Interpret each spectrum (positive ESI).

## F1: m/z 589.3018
strong (>30%): 70.066 [C4H8N+] 72.081 [C4H10N+] 84.081 [C5H10N+] 86.096 [C5H12N+] 120.081 [C8H10N+] 346.192 [C22H24N3O+] 348.207 [C22H26N3O+] 464.217 [C26H30N3O5+] 465.225 [C26H31N3O5+•]
medium (5-30%): 69.070 [C5H9+] 74.060 [C3H8NO+] 84.045 [C4H6NO+] 85.919 104.053 110.071 [C5H8N3+] 116.071 [C5H10NO2+] 129.102 [C6H13N2O+] 136.076 [C8H10NO+] 159.092 [C10H11N2+] 170.061 180.102 [C10H14NO2+] 299.140 [C17H19N2O3+] 301.153 333.184 [C21H23N3O+•] 406.214 [C24H28N3O3+] 421.235 [C22H33N2O6+] 589.301 [C33H41N4O6+ (precursor)]
Best ion formula, uncertain: C33H41N4O6+. Eluted at 4.3 min.
Structure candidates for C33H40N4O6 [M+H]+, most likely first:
  CC=C1C(=CC2=NC(=Cc3[nH]c(CC4NC(=O)C(CC)=C4C)c(C)c3CCC(=O)O)C(CCC(=O)O)=C2C)NC(=O)C1C (in silico) 11%
  not listed 89%

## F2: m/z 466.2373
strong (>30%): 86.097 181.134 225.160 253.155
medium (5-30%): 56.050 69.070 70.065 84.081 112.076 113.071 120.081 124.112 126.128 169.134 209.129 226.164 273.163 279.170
Low-mass fragments fit 169.134 C9H17N2O+, 126.128 C8H16N+, 124.112 C8H14N+, 120.081 C8H10N+, 113.071 C5H9N2O+, 112.076 C6H10NO+, 86.097 C5H12N+, 84.081 C5H10N+, 70.065 C4H8N+, 69.070 C5H9+, 56.050 C3H6N+. Commonly read as 86.097 (leucine or isoleucine immonium), though other structures fit. Candidate ion formulas, none certain: C23H36N3O5S+ 0.22. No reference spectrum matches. Eluted at 4.3 min.

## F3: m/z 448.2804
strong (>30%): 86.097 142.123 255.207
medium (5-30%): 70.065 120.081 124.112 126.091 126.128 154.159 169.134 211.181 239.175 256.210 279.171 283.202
Candidate ion formulas, none certain: C24H38N3O5+ 0.63. The first would be C24H37N3O5 as [M+H]+. Under C24H38N3O5+: main product ions: 283.202 C15H27N2O3+, 279.171 C15H23N2O3+, 255.207 C14H27N2O2+, 239.175 C13H23N2O2+, 211.181 C12H23N2O+, 169.134 C9H17N2O+, 154.159 C10H20N+, 142.123 C8H16NO+, 126.128 C8H16N+, 126.091 C7H12NO+, 124.112 C8H14N+, 120.081 C8H10N+, 86.097 C5H12N+, 70.065 C4H8N+. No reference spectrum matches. Eluted at 4.3 min.

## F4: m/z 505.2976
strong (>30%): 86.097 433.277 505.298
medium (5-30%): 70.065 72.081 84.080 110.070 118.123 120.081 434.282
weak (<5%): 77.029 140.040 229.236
Low-mass fragments fit 120.081 C8H10N+, 118.123 C6H16NO+, 86.097 C5H12N+, 84.080 C5H10N+, 72.081 C4H10N+, 70.065 C4H8N+. Commonly read as 86.097 (leucine or isoleucine immonium), 70.065 (proline immonium), though other structures fit. Formula: undetermined. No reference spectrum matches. Eluted at 4.3 min.

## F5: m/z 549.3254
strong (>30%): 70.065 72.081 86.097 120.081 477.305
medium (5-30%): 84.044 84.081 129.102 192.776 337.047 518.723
Low-mass fragments fit 129.102 C6H13N2O+, 120.081 C8H10N+, 86.097 C5H12N+, 84.081 C5H10N+, 84.044 C4H6NO+, 72.081 C4H10N+, 70.065 C4H8N+. Commonly read as 120.081 (phenylalanine immonium), 86.097 (leucine or isoleucine immonium), 84.081 (lysine or pipecolate immonium), though other structures fit. Formula: undetermined. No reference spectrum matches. Eluted at 4.3 min.

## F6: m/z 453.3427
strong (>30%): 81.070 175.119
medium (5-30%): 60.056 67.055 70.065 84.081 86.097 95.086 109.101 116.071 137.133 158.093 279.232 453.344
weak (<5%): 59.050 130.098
Candidate ion formulas, none certain: C24H45N4O4+ 0.56. The first would be C24H44N4O4 as [M+H]+. Under C24H45N4O4+: main product ions: 279.232 C18H31O2+, 175.119 C6H15N4O2+, 158.093 C6H12N3O2+, 137.133 C10H17+, 130.098 C5H12N3O+, 116.071 C5H10NO2+, 109.101 C8H13+, 95.086 C7H11+, 86.097 C5H12N+, 84.081 C5H10N+, 81.070 C6H9+, 70.065 C4H8N+, 67.055 C5H7+, 59.050 C3H7O+. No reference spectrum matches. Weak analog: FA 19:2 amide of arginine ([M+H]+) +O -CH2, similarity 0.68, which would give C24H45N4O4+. Eluted at 4.4 min.

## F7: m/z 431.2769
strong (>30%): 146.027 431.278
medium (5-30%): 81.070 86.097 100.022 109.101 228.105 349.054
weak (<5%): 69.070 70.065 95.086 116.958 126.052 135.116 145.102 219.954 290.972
Low-mass fragments fit 145.102 C11H13+, 135.116 C10H15+, 109.101 C8H13+, 95.086 C7H11+, 86.097 C5H12N+, 81.070 C6H9+, 70.065 C4H8N+, 69.070 C5H9+. Commonly read as 86.097 (leucine or isoleucine immonium), though other structures fit. Formula: undetermined. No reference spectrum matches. Eluted at 4.4 min.

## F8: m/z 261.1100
strong (>30%): 261.109 [C13H18NaO4+ (precursor)]
medium (5-30%): 81.070 [C6H9+] 93.070 [C7H9+] 95.085 [C7H11+] 105.070 [C8H9+] 107.085 [C8H11+] 121.101 [C9H13+] 135.117 [C10H15+] 145.101 [C11H13+] 147.117 [C11H15+] 161.133 167.083 243.210
weak (<5%): 60.999 67.055 [C5H7+] 69.070 [C5H9+] 82.905 86.898 91.054 [C7H7+] 109.101 [C8H13+] 116.071 119.086 [C9H11+] 123.116 [C9H15+] 133.102 [C10H13+] 147.044 [C9H7O2+] 149.132 [C11H17+] 159.117 [C12H15+] 173.133
Likely formula C13H18O4 ([M+Na]+, ion C13H18NaO4+). Eluted at 4.4 min.

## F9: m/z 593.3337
strong (>30%): 343.166 [C19H23N2O4+] 344.173 [C19H24N2O4+•]
medium (5-30%): 70.065 [C4H8N+] 72.081 [C4H10N+] 84.081 [C5H10N+] 86.097 [C5H12N+] 120.080 [C8H10N+] 180.102 [C10H14NO2+] 285.161 [C17H21N2O2+] 345.177 468.250 [C26H34N3O5+] 593.334 [C33H45N4O6+ (precursor)]
weak (<5%): 303.169
Likely formula C33H44N4O6 ([M+H]+, ion C33H45N4O6+). Class: Tetrapyrroles and derivatives. Eluted at 4.4 min.
Structure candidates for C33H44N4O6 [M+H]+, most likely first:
  CCC1=C(C)C(Cc2[nH]c(C=C3N=C(CC4NC(=O)C(C)C4CC)C(C)=C3CCC(=O)O)c(CCC(=O)O)c2C)NC1=O (in silico) 16%
  not listed 84%

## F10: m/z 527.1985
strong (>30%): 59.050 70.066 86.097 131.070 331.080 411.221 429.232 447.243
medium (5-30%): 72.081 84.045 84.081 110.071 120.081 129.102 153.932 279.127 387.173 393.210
Precursor loses SO3 to 447.243. Low-mass fragments fit 131.070 C6H11O3+, 129.102 C6H13N2O+, 120.081 C8H10N+, 110.071 C5H8N3+, 86.097 C5H12N+, 84.081 C5H10N+, 84.045 C4H6NO+, 72.081 C4H10N+, 70.066 C4H8N+, 59.050 C3H7O+. Commonly read as 86.097 (leucine or isoleucine immonium), 70.066 (proline immonium), though other structures fit. Candidate ion formulas, none certain: C23H35N4O6S2+ 0.13. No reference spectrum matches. Eluted at 4.4 min.

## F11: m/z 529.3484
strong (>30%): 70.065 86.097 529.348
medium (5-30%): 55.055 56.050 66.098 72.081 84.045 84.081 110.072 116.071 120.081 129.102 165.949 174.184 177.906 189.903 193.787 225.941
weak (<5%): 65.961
Low-mass fragments fit 129.102 C6H13N2O+, 120.081 C8H10N+, 116.071 C5H10NO2+, 110.072 C5H8N3+, 86.097 C5H12N+, 84.081 C5H10N+, 84.045 C4H6NO+, 72.081 C4H10N+, 70.065 C4H8N+, 56.050 C3H6N+, 55.055 C4H7+. Commonly read as 86.097 (leucine or isoleucine immonium), 84.081 (lysine or pipecolate immonium), 70.065 (proline immonium), though other structures fit. Candidate ion formulas, none certain: C27H49N2O8+ 0.37. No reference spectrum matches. Eluted at 4.4 min.

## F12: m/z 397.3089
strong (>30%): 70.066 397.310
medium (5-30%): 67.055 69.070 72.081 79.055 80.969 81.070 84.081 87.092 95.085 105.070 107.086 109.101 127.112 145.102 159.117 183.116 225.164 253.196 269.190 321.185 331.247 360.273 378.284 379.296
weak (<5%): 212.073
Low-mass fragments fit 159.117 C12H15+, 145.102 C11H13+, 127.112 C8H15O+, 109.101 C8H13+, 107.086 C8H11+, 105.070 C8H9+, 95.085 C7H11+, 87.092 C4H11N2+, 84.081 C5H10N+, 81.070 C6H9+, 79.055 C6H7+, 72.081 C4H10N+, 70.066 C4H8N+, 69.070 C5H9+, 67.055 C5H7+. Commonly read as 84.081 (lysine or pipecolate immonium), 70.066 (proline immonium), though other structures fit. Formula: undetermined. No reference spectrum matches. Eluted at 4.4 min.

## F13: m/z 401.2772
strong (>30%): 401.278 [C22H38N2NaO3+ (precursor)]
medium (5-30%): 86.097 [C5H12N+] 120.081 [C8H10N+]
weak (<5%): 70.065 [C4H8N+] 72.081 [C4H10N+] 76.058 95.086 [C7H11+] 107.049 [C7H7O+] 149.058 [C7H10NaO2+] 151.050 [C7H7N2O2+] 194.054 240.252 317.209 [C18H30NaO3+ loss of C4H8N2]
Likely formula C22H38N2O3 ([M+Na]+, ion C22H38N2NaO3+). This ion alone may not settle the call. Eluted at 4.4 min.

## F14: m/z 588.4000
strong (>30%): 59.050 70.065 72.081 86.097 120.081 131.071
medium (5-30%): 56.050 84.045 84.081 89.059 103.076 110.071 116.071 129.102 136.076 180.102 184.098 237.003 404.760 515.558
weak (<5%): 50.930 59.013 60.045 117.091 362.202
Low-mass fragments fit 136.076 C8H10NO+, 131.071 C6H11O3+, 129.102 C6H13N2O+, 120.081 C8H10N+, 116.071 C5H10NO2+, 110.071 C5H8N3+, 103.076 C5H11O2+, 86.097 C5H12N+, 84.081 C5H10N+, 84.045 C4H6NO+, 72.081 C4H10N+, 70.065 C4H8N+, 59.050 C3H7O+, 56.050 C3H6N+. Commonly read as 120.081 (phenylalanine immonium), 86.097 (leucine or isoleucine immonium), 70.065 (proline immonium), though other structures fit. Candidate ion formulas, none certain: C33H54N3O6+ 0.44. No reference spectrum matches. Eluted at 4.4 min.

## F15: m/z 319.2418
strong (>30%): 319.242 [C24H31+ (precursor)]
medium (5-30%): 81.070 [C6H9+] 95.086 [C7H11+] 107.085 [C8H11+] 109.101 [C8H13+] 121.101 [C9H13+] 159.117 [C12H15+] 185.133 [C14H17+] 197.132 [C15H17+] 209.133 [C16H17+] 211.148 [C16H19+] 223.148 [C17H19+ loss of C7H12] 237.164 [C18H21+ loss of C6H10] 249.163 [C19H21+ loss of C5H10] 263.179 [C20H23+ loss of C4H8] 277.195 [C21H25+ loss of C3H6]
weak (<5%): 93.070 [C7H9+] 105.070 [C8H9+] 119.086 [C9H11+] 123.117 [C9H15+] 131.086 [C10H11+] 135.117 [C10H15+] 145.101 [C11H13+] 147.117 [C11H15+] 155.086 [C12H11+] 157.101 [C12H13+] 169.102 [C13H13+] 171.117 [C13H15+] 173.133 [C13H17+] 181.101 [C14H13+] 183.117 [C14H15+] 195.118 [C15H15+] 225.164 [C17H21+ loss of C7H10] 235.148 [C18H19+ loss of C6H12] 251.180 [C19H23+ loss of C5H8] 291.211 [C22H27+ loss of C2H4]
Best ion formula, uncertain: C24H31+. A better scan would help confirm this. Eluted at 4.5 min.

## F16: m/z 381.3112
strong (>30%): 70.065 [C4H8N+] 363.301 [C22H39N2O2+ loss of H2O] 381.313 [C22H41N2O3+ (precursor)]
medium (5-30%): 58.066 [C3H8N+] 67.055 [C5H7+] 72.081 [C4H10N+] 81.070 [C6H9+] 87.092 [C4H11N2+] 88.076 [C4H10NO+] 93.070 [C7H9+] 95.086 [C7H11+] 107.085 [C8H11+] 109.101 [C8H13+] 121.101 [C9H13+] 123.117 [C9H15+] 133.101 [C10H13+] 135.117 [C10H15+] 147.117 [C11H15+] 149.133 [C11H17+] 231.210 [C17H27+] 316.263 [C21H34NO+ loss of CH7NO2] 334.274 [C21H36NO2+ loss of CH5NO] 345.262 362.289 364.305
weak (<5%): 69.070 [C5H9+] 79.054 [C6H7+] 119.086 [C9H11+] 126.092 [C7H12NO+] 161.133 [C12H17+] 175.148 [C13H19+] 246.192
Best ion formula, uncertain: C22H41N2O3+. A better scan would help confirm this. Eluted at 4.5 min.

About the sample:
Organism or sample type: Mus musculus
Acquired on: Q Exactive
Extract: methanol-water (1:1)
Material: caecum
Method: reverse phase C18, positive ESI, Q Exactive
Dataset: ABX 3D Mouse Plates 1-16
MassIVE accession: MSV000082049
